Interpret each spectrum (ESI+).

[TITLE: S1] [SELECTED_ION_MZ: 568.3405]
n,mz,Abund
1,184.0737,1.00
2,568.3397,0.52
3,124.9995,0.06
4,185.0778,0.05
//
Probably LPC 22:6, C30H50NO7P, as [M+H]+. (p = 0.83). RT = 472 s.
Peak formulas, by exact mass: 124.9995 = C2H6O4P+ | 184.0737 = C5H15NO4P+ | 568.3397 = C30H51NO7P+ (precursor)

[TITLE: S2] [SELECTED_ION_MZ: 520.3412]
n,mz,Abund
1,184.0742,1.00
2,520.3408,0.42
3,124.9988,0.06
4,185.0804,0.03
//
Probably LPC 18:2, C26H50NO7P, as [M+H]+. (p = 0.84). RT = 469 s.
Peak formulas, by exact mass: 124.9988 = C2H6O4P+ | 184.0742 = C5H15NO4P+ | 520.3408 = C26H51NO7P+ (precursor)

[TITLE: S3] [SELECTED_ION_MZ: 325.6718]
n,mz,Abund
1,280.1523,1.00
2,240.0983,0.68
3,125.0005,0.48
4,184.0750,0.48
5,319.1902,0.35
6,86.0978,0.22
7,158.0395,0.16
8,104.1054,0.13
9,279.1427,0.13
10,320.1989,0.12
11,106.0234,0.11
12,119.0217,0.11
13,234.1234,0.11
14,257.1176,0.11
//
Fragments with one fitting formula: 86.0978 C5H12N+. Formula: undetermined. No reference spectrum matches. RT = 470 s

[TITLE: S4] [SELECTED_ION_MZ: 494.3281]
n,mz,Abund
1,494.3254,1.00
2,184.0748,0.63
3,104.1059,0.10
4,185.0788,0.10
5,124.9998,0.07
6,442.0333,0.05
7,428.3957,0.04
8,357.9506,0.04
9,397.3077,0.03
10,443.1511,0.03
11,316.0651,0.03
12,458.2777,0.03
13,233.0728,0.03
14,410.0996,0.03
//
Ion formula probably C24H49NO7P+. (p = 0.60). RT = 462 s.
Peak formulas, by exact mass: 104.1059 = C5H14NO+ | 124.9998 = C2H6O4P+ | 397.3077 = C20H46O5P+ | 494.3254 = C24H49NO7P+ (precursor)

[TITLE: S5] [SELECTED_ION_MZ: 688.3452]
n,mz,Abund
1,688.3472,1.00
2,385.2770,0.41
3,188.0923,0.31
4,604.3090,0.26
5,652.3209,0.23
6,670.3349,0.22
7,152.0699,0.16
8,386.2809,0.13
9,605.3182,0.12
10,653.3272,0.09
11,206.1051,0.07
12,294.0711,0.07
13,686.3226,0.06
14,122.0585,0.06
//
Ion formula probably C33H55NO12P+. (p = 0.60). RT = 466 s.
Candidates for C33H54NO12P [M+H]+, with the chance of each: 18% CCC=CCC=CCC=CCC=CCC=CCC=CCCC(=O)OC(CO)COP(=O)(O)OCCNCC1(O)OCC(O)C(O)C1O | 18% CCC=CCC=CCC=CCC=CCC=CCC=CCCC(=O)OCC(O)COP(=O)(O)OCCNCC1(O)OCC(O)C(O)C1O | 64% other
Peak formulas, by exact mass: 152.0699 = C8H10NO2+ | 188.0923 = C8H14NO4+ | 385.2770 = C25H37O3+ | 652.3209 = C33H51NO10P+ | 670.3349 = C33H53NO11P+ | 688.3472 = C33H55NO12P+ (precursor)

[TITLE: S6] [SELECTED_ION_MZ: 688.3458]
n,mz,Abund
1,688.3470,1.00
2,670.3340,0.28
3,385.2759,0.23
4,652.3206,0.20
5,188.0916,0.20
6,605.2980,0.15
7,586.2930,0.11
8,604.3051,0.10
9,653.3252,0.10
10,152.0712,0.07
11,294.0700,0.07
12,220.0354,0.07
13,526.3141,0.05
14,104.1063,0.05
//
Ion formula probably C33H55NO12P+. (p = 0.60). RT = 465 s.
Candidates for C33H54NO12P [M+H]+, with the chance of each: 18% CCC=CCC=CCC=CCC=CCC=CCC=CCCC(=O)OC(CO)COP(=O)(O)OCCNCC1(O)OCC(O)C(O)C1O | 18% CCC=CCC=CCC=CCC=CCC=CCC=CCCC(=O)OCC(O)COP(=O)(O)OCCNCC1(O)OCC(O)C(O)C1O | 64% other
Peak formulas, by exact mass: 104.1063 = C5H14NO+ | 152.0712 = C8H10NO2+ | 188.0916 = C8H14NO4+ | 385.2759 = C25H37O3+ | 586.2930 = C32H45NO7P+ | 604.3051 = C32H47NO8P+ | 652.3206 = C33H51NO10P+ | 670.3340 = C33H53NO11P+ | 688.3470 = C33H55NO12P+ (precursor)

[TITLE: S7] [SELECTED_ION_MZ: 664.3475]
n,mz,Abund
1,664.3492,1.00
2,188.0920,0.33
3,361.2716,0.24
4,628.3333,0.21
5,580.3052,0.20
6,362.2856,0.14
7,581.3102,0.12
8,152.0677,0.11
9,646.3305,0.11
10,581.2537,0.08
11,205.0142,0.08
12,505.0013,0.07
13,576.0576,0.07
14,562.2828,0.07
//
Ion formula probably C31H55NO12P+. This scan alone may not settle the call. RT = 466 s

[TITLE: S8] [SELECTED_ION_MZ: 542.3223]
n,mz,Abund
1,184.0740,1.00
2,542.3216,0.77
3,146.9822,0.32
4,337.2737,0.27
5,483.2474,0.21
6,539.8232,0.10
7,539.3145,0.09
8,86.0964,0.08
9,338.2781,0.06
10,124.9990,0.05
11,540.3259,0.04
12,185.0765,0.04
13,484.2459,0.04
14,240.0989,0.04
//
Ion formula probably C26H50NNaO7P+. (p = 0.87). RT = 472 s.
Peak formulas, by exact mass: 86.0964 = C5H12N+ | 146.9822 = C2H5NaO4P+ | 483.2474 = C23H41NaO7P+ | 542.3216 = C26H50NNaO7P+ (precursor)

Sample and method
Source: Mus musculus
Acquired on: Bruker impact HD (Q-TOF)
Material: maternal liver
Time: embryonic day 17.5
Study: Maternal and fetal metabolites during MIA (mouse) Streptomycin/control E17.5
Keywords: microbiome, fetomaternal, pregnancy, antibiotics
